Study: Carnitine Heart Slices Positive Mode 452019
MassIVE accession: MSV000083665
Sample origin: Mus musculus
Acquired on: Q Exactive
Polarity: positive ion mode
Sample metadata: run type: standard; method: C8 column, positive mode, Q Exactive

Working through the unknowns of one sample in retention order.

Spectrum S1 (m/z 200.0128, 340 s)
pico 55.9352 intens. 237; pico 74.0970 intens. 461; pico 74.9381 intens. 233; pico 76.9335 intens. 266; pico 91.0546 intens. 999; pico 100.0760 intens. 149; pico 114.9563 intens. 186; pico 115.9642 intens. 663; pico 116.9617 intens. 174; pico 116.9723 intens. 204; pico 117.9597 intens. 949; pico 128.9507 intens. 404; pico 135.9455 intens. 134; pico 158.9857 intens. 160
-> Likely inorganic or metal-containing ion. Confidence 0.80.

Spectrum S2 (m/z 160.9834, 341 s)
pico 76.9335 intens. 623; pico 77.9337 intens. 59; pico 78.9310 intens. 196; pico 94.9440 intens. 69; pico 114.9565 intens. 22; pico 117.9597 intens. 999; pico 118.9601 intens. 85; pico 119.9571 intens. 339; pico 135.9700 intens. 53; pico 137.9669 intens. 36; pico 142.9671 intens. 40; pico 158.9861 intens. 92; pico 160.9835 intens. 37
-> Likely inorganic or metal-containing ion. Confidence 0.80.

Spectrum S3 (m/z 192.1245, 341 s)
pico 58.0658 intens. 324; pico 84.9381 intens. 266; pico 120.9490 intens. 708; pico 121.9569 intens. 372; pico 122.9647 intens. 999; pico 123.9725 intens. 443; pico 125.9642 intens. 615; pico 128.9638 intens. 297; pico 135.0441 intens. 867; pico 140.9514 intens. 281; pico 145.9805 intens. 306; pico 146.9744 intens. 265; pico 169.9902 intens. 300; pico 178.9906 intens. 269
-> Best ion formula, uncertain: C9H14N5+. This scan alone may not settle the call. Some main peaks are unassigned, so the spectrum may be mixed.

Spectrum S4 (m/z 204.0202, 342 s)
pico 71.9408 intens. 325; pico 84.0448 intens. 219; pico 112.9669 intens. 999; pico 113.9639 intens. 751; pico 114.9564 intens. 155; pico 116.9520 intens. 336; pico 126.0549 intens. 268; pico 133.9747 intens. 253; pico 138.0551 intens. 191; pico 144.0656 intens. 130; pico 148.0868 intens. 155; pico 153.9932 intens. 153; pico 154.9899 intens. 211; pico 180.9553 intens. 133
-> By mass alone: 126.0549 C6H8NO2+.

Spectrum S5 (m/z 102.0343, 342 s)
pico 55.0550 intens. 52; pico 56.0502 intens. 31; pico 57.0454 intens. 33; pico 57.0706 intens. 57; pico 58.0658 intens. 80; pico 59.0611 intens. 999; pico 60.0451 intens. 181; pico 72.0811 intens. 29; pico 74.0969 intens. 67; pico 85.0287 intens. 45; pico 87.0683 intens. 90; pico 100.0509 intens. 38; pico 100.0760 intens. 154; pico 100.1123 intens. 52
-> No annotation.

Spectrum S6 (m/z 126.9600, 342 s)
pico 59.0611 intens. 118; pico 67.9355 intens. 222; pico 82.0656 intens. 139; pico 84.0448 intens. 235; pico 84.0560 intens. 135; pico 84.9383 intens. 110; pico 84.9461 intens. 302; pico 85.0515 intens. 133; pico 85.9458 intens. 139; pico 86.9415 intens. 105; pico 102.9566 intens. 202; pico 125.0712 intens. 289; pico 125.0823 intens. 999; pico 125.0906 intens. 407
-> Unknown.

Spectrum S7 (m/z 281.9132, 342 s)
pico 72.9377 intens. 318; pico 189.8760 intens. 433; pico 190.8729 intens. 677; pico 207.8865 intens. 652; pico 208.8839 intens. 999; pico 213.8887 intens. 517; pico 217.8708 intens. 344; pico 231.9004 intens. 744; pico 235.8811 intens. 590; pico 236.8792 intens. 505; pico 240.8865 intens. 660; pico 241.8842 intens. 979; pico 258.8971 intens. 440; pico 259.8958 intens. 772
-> Likely inorganic or metal-containing ion. Confidence 0.80.

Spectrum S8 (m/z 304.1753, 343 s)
pico 57.9355 intens. 134; pico 69.0341 intens. 114 C4H5O+; pico 91.0545 intens. 32; pico 113.0599 intens. 999 C6H9O2+; pico 114.0632 intens. 55; pico 116.9721 intens. 31; pico 167.8862 intens. 75; pico 184.8891 intens. 50; pico 228.8779 intens. 57; pico 238.8780 intens. 36; pico 240.8783 intens. 211; pico 258.8886 intens. 175; pico 263.8936 intens. 85; pico 281.9043 intens. 55
-> [M+NH4]+ of C14H22O6; best candidate, uncertain: C=C(C)C(=O)OCCOCCOCCOC(=O)C(=C)C. Class: Carboxylic acids and derivatives. Confidence 0.68.
Chance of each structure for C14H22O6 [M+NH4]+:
- 68% C=C(C)C(=O)OCCOCCOCCOC(=O)C(=C)C
- 32% something else

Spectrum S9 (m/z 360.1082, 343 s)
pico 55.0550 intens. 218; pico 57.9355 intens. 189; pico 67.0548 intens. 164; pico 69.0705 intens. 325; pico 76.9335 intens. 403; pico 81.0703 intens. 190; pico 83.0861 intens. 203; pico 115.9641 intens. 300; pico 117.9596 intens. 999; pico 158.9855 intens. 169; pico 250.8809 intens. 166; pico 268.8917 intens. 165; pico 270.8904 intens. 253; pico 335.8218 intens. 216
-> By mass alone: 81.0703 C6H9+.

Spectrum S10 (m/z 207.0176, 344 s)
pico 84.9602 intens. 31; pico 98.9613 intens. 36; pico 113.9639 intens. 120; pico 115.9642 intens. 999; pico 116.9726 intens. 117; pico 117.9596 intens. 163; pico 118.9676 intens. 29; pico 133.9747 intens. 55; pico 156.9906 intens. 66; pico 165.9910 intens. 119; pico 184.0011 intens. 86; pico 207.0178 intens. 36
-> Likely inorganic or metal-containing ion. Confidence 0.80.

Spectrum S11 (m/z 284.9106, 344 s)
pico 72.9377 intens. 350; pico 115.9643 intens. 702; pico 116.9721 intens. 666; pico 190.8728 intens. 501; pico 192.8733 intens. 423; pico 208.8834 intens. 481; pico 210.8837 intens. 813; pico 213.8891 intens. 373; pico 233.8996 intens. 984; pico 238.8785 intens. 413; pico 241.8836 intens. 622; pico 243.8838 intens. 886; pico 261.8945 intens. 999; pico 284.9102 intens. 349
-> Likely inorganic or metal-containing ion. Confidence 0.65.

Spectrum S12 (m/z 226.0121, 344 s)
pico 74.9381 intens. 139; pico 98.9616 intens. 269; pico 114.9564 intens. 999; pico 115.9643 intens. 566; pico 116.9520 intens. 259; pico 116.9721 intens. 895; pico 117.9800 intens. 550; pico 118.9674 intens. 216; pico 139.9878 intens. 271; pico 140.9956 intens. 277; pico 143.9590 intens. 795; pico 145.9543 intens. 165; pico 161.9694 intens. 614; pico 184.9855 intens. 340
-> Likely inorganic or metal-containing ion. Confidence 0.80.

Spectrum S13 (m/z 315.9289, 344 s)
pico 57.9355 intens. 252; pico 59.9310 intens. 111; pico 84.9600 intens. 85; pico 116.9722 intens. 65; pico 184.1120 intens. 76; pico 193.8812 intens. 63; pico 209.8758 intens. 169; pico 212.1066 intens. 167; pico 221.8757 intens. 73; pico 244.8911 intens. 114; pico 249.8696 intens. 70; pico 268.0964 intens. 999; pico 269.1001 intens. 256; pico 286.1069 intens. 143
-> Likely inorganic or metal-containing ion. Confidence 0.80.

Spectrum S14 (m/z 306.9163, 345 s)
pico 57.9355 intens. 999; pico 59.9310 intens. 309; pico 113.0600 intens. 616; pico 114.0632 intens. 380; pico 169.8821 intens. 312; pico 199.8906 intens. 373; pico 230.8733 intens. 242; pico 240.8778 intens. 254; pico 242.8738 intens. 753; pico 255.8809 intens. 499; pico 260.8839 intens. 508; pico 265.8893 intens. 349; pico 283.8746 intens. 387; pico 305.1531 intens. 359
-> Likely inorganic or metal-containing ion. Confidence 0.80.

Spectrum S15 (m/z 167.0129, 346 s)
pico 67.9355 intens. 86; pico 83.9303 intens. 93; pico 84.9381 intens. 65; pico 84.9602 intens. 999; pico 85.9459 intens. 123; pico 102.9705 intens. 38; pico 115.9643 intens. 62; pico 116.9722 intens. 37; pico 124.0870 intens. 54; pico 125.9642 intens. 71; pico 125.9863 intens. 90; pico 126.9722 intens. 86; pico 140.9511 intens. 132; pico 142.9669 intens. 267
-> Likely inorganic or metal-containing ion. Confidence 0.80.

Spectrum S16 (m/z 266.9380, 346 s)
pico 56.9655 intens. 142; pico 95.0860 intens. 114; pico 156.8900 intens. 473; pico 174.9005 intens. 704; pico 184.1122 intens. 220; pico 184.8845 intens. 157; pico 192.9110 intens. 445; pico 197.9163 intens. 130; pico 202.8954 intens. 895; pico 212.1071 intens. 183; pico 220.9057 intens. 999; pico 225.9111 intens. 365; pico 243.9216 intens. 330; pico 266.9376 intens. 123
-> Likely inorganic or metal-containing ion. Confidence 0.80.

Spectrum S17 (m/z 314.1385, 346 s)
pico 57.9355 intens. 110; pico 84.9601 intens. 200; pico 91.0546 intens. 67 C7H7+; pico 174.8999 intens. 80; pico 176.9003 intens. 69; pico 184.1118 intens. 56 C13H14N+; pico 209.8756 intens. 51; pico 212.1069 intens. 126 C14H14NO+; pico 230.1396 intens. 105; pico 248.9000 intens. 67; pico 250.9007 intens. 76; pico 268.0963 intens. 999 C16H14NO3+; pico 269.0995 intens. 167; pico 286.1068 intens. 129 C16H16NO4+
-> [M+H]+ of C18H19NO4; probably Coumarin 314, CCOC(=O)c1cc2cc3c4c(c2oc1=O)CCCN4CCC3 or a near isomer. Confidence 0.87.
Chance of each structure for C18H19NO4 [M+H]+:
- 31% Coumarin 314, CCOC(=O)c1cc2cc3c4c(c2oc1=O)CCCN4CCC3
- 69% something else

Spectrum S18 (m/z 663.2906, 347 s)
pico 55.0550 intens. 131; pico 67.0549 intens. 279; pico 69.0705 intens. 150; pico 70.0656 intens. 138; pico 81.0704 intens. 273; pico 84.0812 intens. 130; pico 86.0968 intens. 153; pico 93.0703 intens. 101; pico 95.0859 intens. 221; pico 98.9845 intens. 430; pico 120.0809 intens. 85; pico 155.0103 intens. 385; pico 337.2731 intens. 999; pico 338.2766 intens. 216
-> By mass alone: 120.0809 C8H10N+, 95.0859 C7H11+, 93.0703 C7H9+, 86.0968 C5H12N+, 84.0812 C5H10N+, 70.0656 C4H8N+.

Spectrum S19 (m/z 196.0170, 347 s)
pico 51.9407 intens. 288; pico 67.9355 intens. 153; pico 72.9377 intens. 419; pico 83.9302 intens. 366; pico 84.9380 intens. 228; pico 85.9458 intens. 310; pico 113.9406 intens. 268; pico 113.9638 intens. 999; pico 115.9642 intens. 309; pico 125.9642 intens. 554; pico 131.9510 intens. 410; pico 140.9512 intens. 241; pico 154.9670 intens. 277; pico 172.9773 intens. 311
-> Likely inorganic or metal-containing ion. Confidence 0.80.

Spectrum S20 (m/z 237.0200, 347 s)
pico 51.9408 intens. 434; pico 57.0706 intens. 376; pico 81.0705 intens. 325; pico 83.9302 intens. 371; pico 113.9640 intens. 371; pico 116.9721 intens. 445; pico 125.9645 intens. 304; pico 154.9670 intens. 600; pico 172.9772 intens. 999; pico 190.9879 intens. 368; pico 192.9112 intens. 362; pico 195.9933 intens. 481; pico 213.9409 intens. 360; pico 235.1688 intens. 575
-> Likely inorganic or metal-containing ion. This scan alone may not settle the call. Confidence 0.78.

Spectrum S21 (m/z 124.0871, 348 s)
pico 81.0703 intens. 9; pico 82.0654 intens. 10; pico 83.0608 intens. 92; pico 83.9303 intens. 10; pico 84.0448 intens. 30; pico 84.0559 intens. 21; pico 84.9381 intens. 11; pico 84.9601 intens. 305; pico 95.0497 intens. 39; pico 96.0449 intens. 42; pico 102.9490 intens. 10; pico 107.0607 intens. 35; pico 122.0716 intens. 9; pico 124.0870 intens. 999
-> Ion formula C6H10N3+; adduct and structure open.

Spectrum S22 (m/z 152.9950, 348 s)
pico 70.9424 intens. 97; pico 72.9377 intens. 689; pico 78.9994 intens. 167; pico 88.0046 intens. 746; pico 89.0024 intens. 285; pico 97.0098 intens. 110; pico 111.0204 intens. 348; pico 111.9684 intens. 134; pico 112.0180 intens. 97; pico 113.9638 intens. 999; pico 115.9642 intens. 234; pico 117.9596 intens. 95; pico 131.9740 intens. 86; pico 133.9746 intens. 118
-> Likely inorganic or metal-containing ion. This scan alone may not settle the call. Confidence 0.78.

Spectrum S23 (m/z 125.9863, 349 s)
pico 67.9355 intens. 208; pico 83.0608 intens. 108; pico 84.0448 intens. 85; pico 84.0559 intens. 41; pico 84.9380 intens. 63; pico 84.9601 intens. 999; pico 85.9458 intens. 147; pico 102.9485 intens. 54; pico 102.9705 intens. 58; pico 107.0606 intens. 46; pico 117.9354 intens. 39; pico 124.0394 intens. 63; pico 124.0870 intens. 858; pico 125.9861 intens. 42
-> No annotation.

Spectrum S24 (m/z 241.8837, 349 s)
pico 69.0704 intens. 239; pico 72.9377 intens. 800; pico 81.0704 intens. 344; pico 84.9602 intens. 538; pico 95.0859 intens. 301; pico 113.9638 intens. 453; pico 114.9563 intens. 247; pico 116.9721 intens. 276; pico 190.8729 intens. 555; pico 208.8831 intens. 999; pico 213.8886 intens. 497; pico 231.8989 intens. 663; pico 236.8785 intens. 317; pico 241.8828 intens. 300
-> Precursor loses CO to 213.8886.

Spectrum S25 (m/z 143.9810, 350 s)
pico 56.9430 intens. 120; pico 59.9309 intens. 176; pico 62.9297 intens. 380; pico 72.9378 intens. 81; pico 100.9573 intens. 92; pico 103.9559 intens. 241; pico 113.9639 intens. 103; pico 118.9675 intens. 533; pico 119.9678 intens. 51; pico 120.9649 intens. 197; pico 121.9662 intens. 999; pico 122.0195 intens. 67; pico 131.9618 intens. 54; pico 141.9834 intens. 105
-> Likely inorganic or metal-containing ion. Confidence 0.80.

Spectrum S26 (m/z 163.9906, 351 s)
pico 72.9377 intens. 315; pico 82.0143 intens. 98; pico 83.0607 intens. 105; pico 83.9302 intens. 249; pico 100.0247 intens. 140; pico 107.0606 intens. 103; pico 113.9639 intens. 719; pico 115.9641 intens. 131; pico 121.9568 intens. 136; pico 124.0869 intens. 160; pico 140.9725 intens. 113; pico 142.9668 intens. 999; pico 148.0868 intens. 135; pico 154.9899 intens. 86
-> Reads as iron adduct ion (FeC5H6N3+). Confidence 0.95.

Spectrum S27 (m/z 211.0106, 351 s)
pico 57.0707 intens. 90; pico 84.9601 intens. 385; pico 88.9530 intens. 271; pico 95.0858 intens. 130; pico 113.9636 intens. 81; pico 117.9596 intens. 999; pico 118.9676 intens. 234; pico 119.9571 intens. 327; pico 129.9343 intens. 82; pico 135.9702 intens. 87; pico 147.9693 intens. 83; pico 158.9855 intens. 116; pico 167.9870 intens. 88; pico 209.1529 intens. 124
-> Likely inorganic or metal-containing ion. Confidence 0.80.

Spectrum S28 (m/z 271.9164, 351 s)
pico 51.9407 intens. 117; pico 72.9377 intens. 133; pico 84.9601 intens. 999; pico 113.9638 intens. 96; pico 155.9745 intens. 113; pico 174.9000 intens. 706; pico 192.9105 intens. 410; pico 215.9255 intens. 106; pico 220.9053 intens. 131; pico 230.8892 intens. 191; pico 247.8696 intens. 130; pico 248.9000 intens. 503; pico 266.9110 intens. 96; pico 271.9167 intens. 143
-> Likely inorganic or metal-containing ion. Confidence 0.80.

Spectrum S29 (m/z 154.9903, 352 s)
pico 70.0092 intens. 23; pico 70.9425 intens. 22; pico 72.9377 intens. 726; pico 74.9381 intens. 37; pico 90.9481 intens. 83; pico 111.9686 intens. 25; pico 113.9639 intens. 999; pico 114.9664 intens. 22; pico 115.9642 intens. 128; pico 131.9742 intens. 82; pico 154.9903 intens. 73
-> Likely inorganic or metal-containing ion. Confidence 0.80.
